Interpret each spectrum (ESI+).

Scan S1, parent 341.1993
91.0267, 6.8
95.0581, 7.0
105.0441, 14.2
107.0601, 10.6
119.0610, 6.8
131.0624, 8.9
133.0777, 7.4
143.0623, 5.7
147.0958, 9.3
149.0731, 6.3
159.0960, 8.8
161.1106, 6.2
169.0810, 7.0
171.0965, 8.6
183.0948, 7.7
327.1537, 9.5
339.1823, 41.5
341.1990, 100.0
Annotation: By mass alone: 119.0610 C7H7N2+, 107.0601 C6H7N2+, 105.0441 C6H5N2+. No formula scored well. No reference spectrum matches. Retention 3.8 min.

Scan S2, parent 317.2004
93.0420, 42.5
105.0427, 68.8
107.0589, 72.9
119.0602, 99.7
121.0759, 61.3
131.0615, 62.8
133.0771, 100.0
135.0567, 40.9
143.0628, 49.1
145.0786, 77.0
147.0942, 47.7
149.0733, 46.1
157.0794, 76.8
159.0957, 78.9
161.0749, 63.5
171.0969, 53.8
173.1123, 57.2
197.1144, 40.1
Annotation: By mass alone: 119.0602 C7H7N2+. No formula scored well. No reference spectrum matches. Retention 4.0 min.

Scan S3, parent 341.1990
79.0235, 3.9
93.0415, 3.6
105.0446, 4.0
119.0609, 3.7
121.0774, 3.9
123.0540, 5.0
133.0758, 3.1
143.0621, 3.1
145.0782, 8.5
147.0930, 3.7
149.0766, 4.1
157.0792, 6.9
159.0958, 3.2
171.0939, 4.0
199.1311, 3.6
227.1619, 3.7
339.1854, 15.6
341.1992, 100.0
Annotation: By mass alone: 119.0609 C7H7N2+, 105.0446 C6H5N2+. No formula scored well. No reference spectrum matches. Retention 4.0 min.

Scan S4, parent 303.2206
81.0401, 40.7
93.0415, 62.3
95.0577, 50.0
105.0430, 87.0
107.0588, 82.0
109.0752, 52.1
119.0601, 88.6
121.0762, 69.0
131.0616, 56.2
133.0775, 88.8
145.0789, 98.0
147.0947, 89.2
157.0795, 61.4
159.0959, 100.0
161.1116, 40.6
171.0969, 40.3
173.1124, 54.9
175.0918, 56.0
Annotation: No formula scored well. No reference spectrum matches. Retention 3.8 min.

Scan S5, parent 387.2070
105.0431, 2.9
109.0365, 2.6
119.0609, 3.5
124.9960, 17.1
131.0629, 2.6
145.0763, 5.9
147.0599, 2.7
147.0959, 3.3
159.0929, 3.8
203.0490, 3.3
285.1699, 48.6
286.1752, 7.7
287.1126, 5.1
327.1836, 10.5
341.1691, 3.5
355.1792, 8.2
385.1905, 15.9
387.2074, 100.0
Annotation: Mass differences fit CH4O to 355.1792. By mass alone: 119.0609 C7H7N2+. No formula scored well. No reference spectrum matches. Retention 3.9 min.

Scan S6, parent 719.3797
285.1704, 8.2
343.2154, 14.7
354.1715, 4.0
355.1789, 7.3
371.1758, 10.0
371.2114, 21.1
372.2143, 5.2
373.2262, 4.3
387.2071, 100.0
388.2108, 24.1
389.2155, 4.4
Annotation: Candidate ion formulas, none certain: C34H59N2O12S+ (100% of fragment height). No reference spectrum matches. Retention 4.1 min.

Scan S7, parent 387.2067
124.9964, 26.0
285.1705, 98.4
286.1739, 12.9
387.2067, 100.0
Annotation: Candidate ion formulas, none certain: C16H37O6P2+ (46% of fragment height). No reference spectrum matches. Retention 4.1 min.

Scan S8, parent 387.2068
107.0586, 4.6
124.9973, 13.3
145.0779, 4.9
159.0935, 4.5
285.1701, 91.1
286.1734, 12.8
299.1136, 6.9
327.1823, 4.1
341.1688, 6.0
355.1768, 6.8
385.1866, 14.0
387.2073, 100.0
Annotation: Candidate ion formulas, none certain: C16H37O6P2+ (33% of fragment height). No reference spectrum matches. Retention 4.0 min.

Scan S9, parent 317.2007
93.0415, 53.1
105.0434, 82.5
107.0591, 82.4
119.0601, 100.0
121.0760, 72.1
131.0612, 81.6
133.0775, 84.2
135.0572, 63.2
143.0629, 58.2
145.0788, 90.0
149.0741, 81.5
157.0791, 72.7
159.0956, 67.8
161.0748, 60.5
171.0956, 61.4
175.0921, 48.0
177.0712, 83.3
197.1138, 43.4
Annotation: By mass alone: 119.0601 C7H7N2+. No formula scored well. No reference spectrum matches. Retention 3.9 min.

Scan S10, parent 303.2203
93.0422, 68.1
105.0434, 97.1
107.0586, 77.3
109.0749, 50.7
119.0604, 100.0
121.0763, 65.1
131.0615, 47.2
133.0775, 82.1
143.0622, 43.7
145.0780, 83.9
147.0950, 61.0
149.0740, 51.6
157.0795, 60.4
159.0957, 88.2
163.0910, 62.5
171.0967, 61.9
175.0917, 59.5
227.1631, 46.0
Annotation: No formula scored well. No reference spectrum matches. Retention 4.0 min.

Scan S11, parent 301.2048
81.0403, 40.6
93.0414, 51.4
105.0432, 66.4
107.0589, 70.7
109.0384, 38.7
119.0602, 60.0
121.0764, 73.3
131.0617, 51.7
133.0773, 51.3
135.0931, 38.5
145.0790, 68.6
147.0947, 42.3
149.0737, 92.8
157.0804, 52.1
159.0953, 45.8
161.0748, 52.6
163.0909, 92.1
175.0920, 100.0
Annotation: No formula scored well. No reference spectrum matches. Retention 4.2 min.

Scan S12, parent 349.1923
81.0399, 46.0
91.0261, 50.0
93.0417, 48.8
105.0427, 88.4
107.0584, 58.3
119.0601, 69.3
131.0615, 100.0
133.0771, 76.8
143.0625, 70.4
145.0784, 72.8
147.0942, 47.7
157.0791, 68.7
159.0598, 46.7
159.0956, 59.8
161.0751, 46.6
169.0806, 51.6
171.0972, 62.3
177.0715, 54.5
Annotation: By mass alone: 119.0601 C7H7N2+. No formula scored well. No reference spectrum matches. Retention 4.0 min.

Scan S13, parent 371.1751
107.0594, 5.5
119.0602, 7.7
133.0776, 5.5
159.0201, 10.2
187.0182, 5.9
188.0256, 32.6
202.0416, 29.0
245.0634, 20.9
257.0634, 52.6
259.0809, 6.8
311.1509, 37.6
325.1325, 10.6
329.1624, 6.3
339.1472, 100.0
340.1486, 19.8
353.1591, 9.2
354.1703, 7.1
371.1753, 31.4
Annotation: Mass differences fit CH4O to 339.1472, C2H6O to 325.1325. By mass alone: 119.0602 C7H7N2+. No formula scored well. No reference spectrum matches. Retention 3.9 min.

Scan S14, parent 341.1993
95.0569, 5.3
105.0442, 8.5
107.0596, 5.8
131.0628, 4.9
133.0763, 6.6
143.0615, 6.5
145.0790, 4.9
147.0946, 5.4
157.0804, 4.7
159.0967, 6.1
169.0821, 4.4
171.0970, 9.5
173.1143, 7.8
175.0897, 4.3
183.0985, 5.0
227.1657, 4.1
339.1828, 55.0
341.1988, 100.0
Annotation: By mass alone: 105.0442 C6H5N2+. Candidate ion formulas, none certain: C17H30N2O3P+ (34% of fragment height). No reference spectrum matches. Retention 3.8 min.

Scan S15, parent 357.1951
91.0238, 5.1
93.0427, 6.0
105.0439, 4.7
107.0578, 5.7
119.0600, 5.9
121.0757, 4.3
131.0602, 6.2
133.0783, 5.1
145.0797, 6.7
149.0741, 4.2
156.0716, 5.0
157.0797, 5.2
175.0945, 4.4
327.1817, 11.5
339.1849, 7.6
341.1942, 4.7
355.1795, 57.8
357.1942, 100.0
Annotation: Mass differences fit H2O to 339.1849. By mass alone: 119.0600 C7H7N2+. No formula scored well. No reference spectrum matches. Retention 3.9 min.

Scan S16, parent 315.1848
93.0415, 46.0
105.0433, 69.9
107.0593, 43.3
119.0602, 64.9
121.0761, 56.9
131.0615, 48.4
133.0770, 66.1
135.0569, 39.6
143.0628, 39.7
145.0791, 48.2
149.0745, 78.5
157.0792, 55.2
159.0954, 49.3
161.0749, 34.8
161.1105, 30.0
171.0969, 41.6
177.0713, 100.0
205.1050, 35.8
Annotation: By mass alone: 119.0602 C7H7N2+. No formula scored well. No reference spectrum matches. Retention 4.2 min.

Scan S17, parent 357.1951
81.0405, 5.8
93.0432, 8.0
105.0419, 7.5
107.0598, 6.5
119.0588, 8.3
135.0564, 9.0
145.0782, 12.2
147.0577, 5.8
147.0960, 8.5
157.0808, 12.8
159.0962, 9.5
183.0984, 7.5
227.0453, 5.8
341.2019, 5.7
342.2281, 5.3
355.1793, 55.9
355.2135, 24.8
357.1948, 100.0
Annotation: By mass alone: 107.0598 C6H7N2+. No formula scored well. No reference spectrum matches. Retention 4.0 min.

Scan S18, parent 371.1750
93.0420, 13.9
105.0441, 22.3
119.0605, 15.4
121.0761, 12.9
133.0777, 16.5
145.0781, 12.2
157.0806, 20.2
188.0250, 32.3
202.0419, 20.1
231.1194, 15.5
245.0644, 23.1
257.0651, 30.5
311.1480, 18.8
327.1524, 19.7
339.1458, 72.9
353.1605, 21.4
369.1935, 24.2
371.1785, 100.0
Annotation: By mass alone: 119.0605 C7H7N2+. No formula scored well. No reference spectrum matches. Retention 4.1 min.

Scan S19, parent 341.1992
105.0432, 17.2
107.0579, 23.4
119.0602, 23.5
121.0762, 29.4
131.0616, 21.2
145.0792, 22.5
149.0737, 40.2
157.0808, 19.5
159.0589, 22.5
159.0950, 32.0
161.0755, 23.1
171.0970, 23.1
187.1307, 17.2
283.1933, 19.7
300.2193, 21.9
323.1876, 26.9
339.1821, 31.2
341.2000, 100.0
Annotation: Mass differences fit H2O to 323.1876. By mass alone: 119.0602 C7H7N2+. No formula scored well. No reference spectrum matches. Retention 4.2 min.

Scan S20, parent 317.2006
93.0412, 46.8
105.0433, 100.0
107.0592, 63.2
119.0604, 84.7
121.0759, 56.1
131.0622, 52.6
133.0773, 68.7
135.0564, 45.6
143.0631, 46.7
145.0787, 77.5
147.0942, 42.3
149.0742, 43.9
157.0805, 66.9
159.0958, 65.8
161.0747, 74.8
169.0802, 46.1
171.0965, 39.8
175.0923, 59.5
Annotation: By mass alone: 119.0604 C7H7N2+. No formula scored well. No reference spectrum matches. Retention 4.0 min.

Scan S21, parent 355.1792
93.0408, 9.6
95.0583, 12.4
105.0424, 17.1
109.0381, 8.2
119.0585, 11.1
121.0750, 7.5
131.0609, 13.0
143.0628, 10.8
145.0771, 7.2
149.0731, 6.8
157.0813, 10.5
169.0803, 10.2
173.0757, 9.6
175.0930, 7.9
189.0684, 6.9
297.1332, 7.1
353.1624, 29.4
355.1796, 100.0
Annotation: No formula scored well. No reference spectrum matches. Retention 4.2 min.

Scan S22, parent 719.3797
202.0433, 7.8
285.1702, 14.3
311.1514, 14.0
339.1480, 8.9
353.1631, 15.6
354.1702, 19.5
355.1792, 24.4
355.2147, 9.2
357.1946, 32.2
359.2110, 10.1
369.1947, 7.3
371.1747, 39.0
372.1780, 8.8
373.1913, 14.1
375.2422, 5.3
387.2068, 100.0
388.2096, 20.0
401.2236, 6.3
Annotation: Candidate ion formulas, none certain: C34H59N2O12S+ (100% of fragment height). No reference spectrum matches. Retention 3.9 min.

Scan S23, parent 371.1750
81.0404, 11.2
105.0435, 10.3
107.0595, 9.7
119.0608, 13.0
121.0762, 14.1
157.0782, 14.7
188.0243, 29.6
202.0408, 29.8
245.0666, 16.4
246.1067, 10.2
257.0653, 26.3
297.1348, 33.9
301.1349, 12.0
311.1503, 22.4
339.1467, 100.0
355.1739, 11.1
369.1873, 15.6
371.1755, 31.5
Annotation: By mass alone: 119.0608 C7H7N2+. No formula scored well. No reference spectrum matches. Retention 3.9 min.

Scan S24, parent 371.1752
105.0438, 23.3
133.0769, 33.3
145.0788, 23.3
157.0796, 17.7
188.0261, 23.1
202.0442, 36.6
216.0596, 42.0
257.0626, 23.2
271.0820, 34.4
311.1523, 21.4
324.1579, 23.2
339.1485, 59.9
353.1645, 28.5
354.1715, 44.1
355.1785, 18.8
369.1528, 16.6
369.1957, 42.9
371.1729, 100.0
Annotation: Mass differences fit H2O to 353.1645, CH4O to 339.1485, C2H4O2 to 311.1523. No formula scored well. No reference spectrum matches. Retention 3.8 min.

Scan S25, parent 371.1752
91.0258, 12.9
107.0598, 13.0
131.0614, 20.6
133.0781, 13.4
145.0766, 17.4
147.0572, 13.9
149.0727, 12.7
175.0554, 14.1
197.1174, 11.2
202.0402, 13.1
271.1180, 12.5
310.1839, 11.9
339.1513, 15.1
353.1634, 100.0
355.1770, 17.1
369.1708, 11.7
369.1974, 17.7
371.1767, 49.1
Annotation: Mass differences fit H2O to 353.1634. No formula scored well. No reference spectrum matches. Retention 3.9 min.

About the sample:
Species: Sarcophyton glaucum
Instrument: maXis
Preparation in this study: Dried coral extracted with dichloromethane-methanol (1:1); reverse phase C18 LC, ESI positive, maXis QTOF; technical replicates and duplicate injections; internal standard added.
Sample: method: C18 reverse phase, ESI positive, maXis; strain: S. glaucum clade D; extract: dichloromethane-methanol (1:1); material: soft coral crude extract; setting: Turtle Cove; latitude and longitude as deposited: 7.08 N, 134.26 E
Title: Sarcophyton coral samples from Palau
Tags: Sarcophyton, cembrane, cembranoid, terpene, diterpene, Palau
